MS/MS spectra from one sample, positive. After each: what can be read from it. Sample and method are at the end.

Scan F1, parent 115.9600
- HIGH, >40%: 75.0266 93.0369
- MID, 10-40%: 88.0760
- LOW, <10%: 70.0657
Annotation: Formula: undetermined. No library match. RT 638 s.

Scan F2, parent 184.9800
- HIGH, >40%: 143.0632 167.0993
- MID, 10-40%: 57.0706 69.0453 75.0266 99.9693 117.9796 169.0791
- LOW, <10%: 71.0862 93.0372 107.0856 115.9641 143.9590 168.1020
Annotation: Formula: undetermined. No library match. RT 628 s.

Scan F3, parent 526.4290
- HIGH, >40%: 89.0600 133.0857
- MID, 10-40%: 57.0705 [C4H9+] 71.0861 [C5H11+] 85.1016 [C6H13+]
- LOW, <10%: 87.0442 [C4H7O2+] 117.0912 177.1117 235.1449 258.8002 325.2133 325.8215 327.2003 [C14H31O8+] 412.4177
Annotation: [M+NH4]+ of C27H56O8; a weak lead is CCCCCCCCCCCCCOCCOCCOCCOCCOCCOCCOCCO or something close to it. Class: Organooxygen compounds. RT 639 s.
Candidates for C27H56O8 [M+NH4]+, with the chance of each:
CCCCCCCCCCCCCOCCOCCOCCOCCOCCOCCOCCO, p=0.69
CC(C)CCCCCCCCCCOCCOCCOCCOCCOCCOCCOCCO, p=0.04
none of these, p=0.27

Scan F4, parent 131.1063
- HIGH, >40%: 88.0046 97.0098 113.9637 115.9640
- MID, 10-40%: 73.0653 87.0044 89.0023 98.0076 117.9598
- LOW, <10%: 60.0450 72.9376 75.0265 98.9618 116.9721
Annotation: Ion C7H15O2+, likely [M+H]+ of C7H14O2; structure open. Some main peaks are unassigned, so the spectrum may be mixed. RT 620 s.

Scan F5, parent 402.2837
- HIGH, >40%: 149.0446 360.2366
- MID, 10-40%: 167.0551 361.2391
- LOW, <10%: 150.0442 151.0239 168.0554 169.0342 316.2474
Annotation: Likely siloxane background ion. RT 632 s.

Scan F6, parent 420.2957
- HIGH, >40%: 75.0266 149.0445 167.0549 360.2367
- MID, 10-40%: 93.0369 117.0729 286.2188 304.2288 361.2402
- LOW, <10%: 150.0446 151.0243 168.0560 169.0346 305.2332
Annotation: Candidate ion formulas, none certain: C22H46NO2S2+ (score 0.68, explains 85%). Top candidate: [M+H]+ of C22H45NO2S2. Assuming C22H46NO2S2+: main product ions: 360.2367 C19H38NOS2+, 304.2288 C16H34NO2S+, 286.2188 C16H32NOS+, 167.0549 C6H15OS2+, 151.0243 C5H11OS2+, 149.0445 C6H13S2+, 117.0729 C6H13S+, 93.0369 C3H9OS+, 75.0266 C3H7S+. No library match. RT 618 s.

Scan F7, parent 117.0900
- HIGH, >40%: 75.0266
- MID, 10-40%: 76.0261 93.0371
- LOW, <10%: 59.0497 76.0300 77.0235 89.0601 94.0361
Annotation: Ion formula probably C6H13O2+. A better scan would help confirm this. Some main peaks are unassigned, so the spectrum may be mixed. RT 631 s.

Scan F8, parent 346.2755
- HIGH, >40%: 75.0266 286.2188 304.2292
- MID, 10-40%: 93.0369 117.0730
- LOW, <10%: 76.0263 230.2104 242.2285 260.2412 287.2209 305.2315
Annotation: Neutral losses: C3H6 to 304.2292. Candidate ion formulas, none certain: C19H40NO2S+ (score 0.11, explains 80%). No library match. RT 642 s.

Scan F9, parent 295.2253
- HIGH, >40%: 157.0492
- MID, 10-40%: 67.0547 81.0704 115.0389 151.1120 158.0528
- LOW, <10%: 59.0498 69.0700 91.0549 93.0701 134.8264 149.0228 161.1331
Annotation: Ion formula probably C18H31O3+. A better scan would help confirm this. Some main peaks are unassigned, so the spectrum may be mixed. RT 625 s.

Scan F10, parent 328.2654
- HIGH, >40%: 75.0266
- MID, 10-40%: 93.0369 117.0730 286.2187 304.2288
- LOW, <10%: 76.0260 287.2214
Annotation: Neutral losses: C3H6 to 286.2187. Candidate ion formulas, none certain: C19H38NOS+ (score 0.45, explains 75%). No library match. RT 632 s.

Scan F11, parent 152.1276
- HIGH, >40%: 73.0653 [C4H9O+ (C2H9NO2 lost)] 89.0600 [C4H9O2+ (C2H9NO lost)]
- MID, 10-40%: 59.0498 [C3H7O+ (C3H11NO2 lost)] 88.0046 97.0097 100.0141 115.9640 117.0907 [C6H13O2+ (H2O + NH3 lost)] 133.9742 135.1009 [C6H15O3+ (NH3 lost)]
- LOW, <10%: 89.0024 111.0443 117.9594 138.9799
Annotation: Tentatively 2-(2-Ethoxyethoxy)ethanol, CCOCCOCCO (C6H14O3, [M+NH4]+). RT 626 s.
Candidates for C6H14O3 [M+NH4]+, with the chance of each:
2-(2-Ethoxyethoxy)ethanol, CCOCCOCCO, p=0.65
none of these, p=0.35

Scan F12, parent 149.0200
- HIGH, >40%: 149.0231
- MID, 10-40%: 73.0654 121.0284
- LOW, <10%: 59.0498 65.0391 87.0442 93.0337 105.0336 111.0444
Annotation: Ion formula C8H5O3+; adduct and structure open. RT 621 s.

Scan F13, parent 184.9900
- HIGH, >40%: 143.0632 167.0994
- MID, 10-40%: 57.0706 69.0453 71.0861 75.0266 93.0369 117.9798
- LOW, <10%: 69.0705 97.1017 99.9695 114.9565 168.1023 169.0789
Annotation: Formula: undetermined. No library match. RT 639 s.

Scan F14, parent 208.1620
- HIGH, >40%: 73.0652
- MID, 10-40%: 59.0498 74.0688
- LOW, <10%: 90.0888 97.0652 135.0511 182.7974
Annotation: Ion C10H23O4+, likely [M+H]+ of C10H22O4; structure open. Class: Organooxygen compounds. The selected precursor is its M+1 isotope peak. RT 627 s.

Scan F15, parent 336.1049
- HIGH, >40%: 145.0643 [C10H9O+] 191.0155 [C10H7O2S+]
- MID, 10-40%: 155.0601 319.0773 [C20H15O2S+ (NH3 lost)]
- LOW, <10%: 72.9190 90.0214 127.0543 [C10H7+] 143.0490 [C10H7O+] 216.1137 301.8765
Annotation: Ion formula probably C20H18NO2S+. RT 617 s.
Candidates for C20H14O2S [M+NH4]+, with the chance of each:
1-naphthalen-1-ylsulfonylnaphthalene, O=S(=O)(c1cccc2ccccc12)c1cccc2ccccc12, p=0.21
2-naphthalen-2-ylsulfonylnaphthalene, O=S(=O)(c1ccc2ccccc2c1)c1ccc2ccccc2c1, p=0.11
2-naphthalen-1-ylsulfonylnaphthalene, O=S(=O)(c1ccc2ccccc2c1)c1cccc2ccccc12, p=0.06
none of these, p=0.62

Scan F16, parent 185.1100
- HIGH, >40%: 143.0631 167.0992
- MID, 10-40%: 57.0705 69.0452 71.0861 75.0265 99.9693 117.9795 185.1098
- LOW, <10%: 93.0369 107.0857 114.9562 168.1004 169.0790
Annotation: Neutral losses: H2O to 167.0992, C3H6 to 143.0631. Fragments with one fitting formula: 107.0857 C8H11+, 71.0861 C5H11+, 69.0452 C3H5N2+, 57.0705 C4H9+. Formula: undetermined. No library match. RT 630 s.

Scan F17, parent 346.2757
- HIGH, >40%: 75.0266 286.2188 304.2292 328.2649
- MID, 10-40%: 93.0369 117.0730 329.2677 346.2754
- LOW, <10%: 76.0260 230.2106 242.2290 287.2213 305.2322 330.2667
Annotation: Neutral losses: H2O to 328.2649, C3H6 to 304.2292. Candidate ion formulas, none certain: C19H40NO2S+ (score 0.29, explains 73%). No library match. RT 621 s.

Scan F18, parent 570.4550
- HIGH, >40%: 89.0601 [C4H9O2+] 133.0858 [C6H13O3+]
- MID, 10-40%: 57.0705 [C4H9+] 71.0860 [C5H11+] 177.1123 [C8H17O4+]
- LOW, <10%: 69.0703 [C5H9+] 85.1018 [C6H13+] 87.0444 [C4H7O2+] 96.9000 293.9853 350.1624 396.3911 450.8774 455.7779
Annotation: [M+NH4]+ of C29H60O9; a weak lead is CCCCCCCCCCCCCOCCOCCOCCOCCOCCOCCOCCOCCO or something close to it. Class: Organooxygen compounds. RT 634 s.
Candidates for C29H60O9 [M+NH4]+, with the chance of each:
CCCCCCCCCCCCCOCCOCCOCCOCCOCCOCCOCCOCCO, p=0.53
CC(C)CCCCCCCCCCOCCOCCOCCOCCOCCOCCOCCOCCO, p=0.05
CCCCCCCCCCCC(C)OCCOCCOCCOCCOCCOCCOCCOCCO, p=0.04
none of these, p=0.38

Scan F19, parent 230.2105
- HIGH, >40%: 230.2107 [C13H28NO2+ precursor]
- MID, 10-40%: 62.0243 [CH4NO2+] 206.9407
- LOW, <10%: 88.9911 101.0599 [C5H9O2+] 103.9620 105.8903 111.0442
Annotation: Ion C13H28NO2+, likely [M+H]+ of C13H27NO2; structure open. Class: Carboxylic acids and derivatives. RT 629 s.

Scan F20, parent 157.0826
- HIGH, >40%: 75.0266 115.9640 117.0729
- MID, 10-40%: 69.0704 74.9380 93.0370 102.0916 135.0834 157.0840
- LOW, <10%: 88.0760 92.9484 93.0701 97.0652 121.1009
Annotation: Ion formula probably C6H14NaO3+. Another ion of the same compound would help confirm this. Some main peaks are unassigned, so the spectrum may be mixed. RT 626 s.

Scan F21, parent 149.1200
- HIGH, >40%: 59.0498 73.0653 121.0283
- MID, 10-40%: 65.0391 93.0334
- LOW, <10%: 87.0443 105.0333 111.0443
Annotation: Formula: undetermined. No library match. RT 621 s.

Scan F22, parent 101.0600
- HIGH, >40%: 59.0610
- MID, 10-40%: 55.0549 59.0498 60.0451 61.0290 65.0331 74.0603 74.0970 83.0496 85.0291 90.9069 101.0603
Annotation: Ion formula C5H9O2+; adduct and structure open. RT 624 s.

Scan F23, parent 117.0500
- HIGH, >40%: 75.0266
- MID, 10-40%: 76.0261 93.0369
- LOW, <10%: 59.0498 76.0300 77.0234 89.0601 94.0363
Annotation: Formula: undetermined. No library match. RT 631 s.

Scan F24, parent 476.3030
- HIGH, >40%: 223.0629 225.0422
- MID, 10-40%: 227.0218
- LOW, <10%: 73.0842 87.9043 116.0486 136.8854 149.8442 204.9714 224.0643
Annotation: Likely siloxane background ion. RT 630 s.

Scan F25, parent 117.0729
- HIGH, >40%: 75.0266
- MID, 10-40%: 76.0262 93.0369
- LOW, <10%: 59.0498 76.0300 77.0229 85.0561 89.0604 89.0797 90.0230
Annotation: Neutral losses: C3H6 to 75.0266. Candidate ion formulas, none certain: C6H13S+ (score 0.12, explains 32%). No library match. RT 628 s.

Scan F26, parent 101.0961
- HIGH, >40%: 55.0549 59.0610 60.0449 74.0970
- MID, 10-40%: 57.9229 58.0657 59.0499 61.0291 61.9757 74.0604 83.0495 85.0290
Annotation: Ion C6H13O+, likely [M+H]+ of C6H12O; structure open. Some main peaks are unassigned, so the spectrum may be mixed. RT 632 s.

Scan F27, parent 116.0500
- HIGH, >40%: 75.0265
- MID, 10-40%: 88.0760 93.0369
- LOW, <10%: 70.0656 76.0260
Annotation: Formula: undetermined. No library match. RT 631 s.

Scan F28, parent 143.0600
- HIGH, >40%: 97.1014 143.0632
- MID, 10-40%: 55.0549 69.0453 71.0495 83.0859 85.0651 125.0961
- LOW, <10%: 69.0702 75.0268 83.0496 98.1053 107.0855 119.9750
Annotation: Fragments with one fitting formula: 69.0702 C5H9+, 69.0453 C3H5N2+. Formula: undetermined. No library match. RT 631 s.

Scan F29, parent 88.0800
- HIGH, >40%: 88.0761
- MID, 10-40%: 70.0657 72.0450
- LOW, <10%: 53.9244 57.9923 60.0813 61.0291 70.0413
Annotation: Formula: undetermined. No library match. RT 622 s.

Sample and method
The study covers: Bacteria, Fungi
Instrument: Q Exactive Plus
Setting: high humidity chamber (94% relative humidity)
Material: building material coupon swab
Title: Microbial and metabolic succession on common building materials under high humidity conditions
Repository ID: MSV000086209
